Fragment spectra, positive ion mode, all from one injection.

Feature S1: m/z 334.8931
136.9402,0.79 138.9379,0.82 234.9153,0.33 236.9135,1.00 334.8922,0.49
Reads as inorganic or metal-containing ion. Retention 0.4 min.

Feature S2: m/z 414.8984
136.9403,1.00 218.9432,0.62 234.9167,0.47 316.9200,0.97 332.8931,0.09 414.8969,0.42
Reads as inorganic or metal-containing ion. Retention 0.4 min.

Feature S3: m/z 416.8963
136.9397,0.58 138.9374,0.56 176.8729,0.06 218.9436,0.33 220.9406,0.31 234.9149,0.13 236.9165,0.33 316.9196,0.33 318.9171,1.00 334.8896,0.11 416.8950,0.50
Reads as inorganic or metal-containing ion. Retention 0.4 min.

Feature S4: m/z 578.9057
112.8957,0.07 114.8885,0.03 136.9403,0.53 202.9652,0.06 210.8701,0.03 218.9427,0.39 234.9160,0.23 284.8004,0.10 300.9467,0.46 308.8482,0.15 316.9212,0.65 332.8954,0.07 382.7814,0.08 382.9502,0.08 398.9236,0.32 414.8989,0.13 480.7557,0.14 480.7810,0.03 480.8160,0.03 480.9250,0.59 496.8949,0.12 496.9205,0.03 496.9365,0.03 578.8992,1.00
Reads as inorganic or metal-containing ion. Retention 0.4 min.

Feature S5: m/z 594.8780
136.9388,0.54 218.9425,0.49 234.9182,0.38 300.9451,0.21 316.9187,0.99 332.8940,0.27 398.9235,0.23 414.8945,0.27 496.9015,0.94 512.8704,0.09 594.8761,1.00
Reads as inorganic or metal-containing ion. Retention 0.4 min.

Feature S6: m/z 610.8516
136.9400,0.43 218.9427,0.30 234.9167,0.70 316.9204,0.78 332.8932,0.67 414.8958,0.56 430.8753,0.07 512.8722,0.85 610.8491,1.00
Reads as inorganic or metal-containing ion. Retention 0.4 min.

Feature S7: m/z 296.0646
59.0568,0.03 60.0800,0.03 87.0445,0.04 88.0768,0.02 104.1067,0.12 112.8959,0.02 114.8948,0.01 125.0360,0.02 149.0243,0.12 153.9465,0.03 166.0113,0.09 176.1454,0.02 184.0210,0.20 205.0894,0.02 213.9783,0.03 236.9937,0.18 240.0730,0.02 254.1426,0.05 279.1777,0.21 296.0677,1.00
Tentative composition C8H20KNO6P+. A better scan would help confirm this. Retention 0.4 min.

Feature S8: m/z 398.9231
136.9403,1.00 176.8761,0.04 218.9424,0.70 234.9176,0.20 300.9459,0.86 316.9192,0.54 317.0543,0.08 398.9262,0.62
Reads as inorganic or metal-containing ion. Retention 0.4 min.

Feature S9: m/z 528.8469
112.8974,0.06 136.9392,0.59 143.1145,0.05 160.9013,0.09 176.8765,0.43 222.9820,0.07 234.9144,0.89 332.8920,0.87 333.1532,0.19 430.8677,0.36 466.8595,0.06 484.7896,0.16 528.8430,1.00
Reads as inorganic or metal-containing ion. Retention 0.5 min.

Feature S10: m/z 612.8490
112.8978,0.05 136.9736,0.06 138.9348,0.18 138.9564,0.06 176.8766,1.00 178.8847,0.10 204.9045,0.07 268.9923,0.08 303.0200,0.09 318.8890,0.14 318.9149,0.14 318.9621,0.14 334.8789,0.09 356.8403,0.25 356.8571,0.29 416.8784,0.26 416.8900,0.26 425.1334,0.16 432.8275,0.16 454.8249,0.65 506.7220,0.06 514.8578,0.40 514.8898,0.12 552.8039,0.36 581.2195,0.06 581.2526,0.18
Reads as inorganic or metal-containing ion. A better scan would help confirm this. Retention 0.5 min.

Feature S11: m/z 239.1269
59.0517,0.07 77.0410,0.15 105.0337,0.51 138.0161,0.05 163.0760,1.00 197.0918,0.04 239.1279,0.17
Ion C13H19O4+, likely [M+H]+ of C13H18O4; structure open. Class: Benzene and substituted derivatives. A better scan would help confirm this. Retention 0.5 min.
Chance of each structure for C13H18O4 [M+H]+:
30% 1-(2-hydroxypropoxy)propan-2-yl benzoate, CC(O)COCC(C)OC(=O)c1ccccc1
11% 3-(3-hydroxypropoxy)propyl benzoate, O=C(OCCCOCCCO)c1ccccc1
5% 2-(2-hydroxypropoxy)propyl benzoate, CC(O)COC(C)COC(=O)c1ccccc1
5% 1-(1-hydroxypropan-2-yloxy)propan-2-yl benzoate, CC(CO)OCC(C)OC(=O)c1ccccc1
3% 2-(1-hydroxypropan-2-yloxy)propyl benzoate, CC(CO)OC(C)COC(=O)c1ccccc1
46% none of these
Fragment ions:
105.0337: C7H5O+
163.0760: C10H11O2+
239.1279: precursor

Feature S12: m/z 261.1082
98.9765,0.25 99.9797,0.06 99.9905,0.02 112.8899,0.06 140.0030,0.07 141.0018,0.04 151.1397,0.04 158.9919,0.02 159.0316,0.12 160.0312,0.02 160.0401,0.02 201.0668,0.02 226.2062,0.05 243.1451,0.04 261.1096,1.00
Tentative composition C13H18NaO4+. This ion alone may not settle the call. Retention 0.5 min.

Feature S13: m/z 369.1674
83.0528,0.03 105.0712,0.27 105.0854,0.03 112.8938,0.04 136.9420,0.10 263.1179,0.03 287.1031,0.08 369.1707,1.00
Tentative composition C22H25O5+. A better scan would help confirm this. Retention 0.5 min.

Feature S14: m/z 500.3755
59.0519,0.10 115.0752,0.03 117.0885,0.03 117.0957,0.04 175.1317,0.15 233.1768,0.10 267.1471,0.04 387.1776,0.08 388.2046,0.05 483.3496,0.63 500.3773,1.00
Tentative composition C24H54NO9+. A better scan would help confirm this. Retention 0.5 min.

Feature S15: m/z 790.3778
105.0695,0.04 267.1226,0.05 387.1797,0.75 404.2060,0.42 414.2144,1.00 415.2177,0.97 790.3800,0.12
Tentative composition C44H56NO12+. This ion alone may not settle the call. Retention 0.5 min.
Fragment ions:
105.0695: C8H9+
267.1226: C14H19O5+
387.1797: C22H27O6+
404.2060: C22H30NO6+
414.2144: C20H32NO8+
415.2177: C17H35O11+
790.3800: precursor

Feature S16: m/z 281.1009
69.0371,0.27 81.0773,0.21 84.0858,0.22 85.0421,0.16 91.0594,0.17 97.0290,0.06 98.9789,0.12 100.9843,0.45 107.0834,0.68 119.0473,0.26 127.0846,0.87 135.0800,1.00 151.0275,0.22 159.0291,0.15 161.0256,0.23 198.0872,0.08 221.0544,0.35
Neutral losses: C6H10O5 to 119.0473. Small ions: 97.0290 C5H5O2+. Retention 0.6 min.

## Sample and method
Source: Homo sapiens
Sample: material: plasma
Data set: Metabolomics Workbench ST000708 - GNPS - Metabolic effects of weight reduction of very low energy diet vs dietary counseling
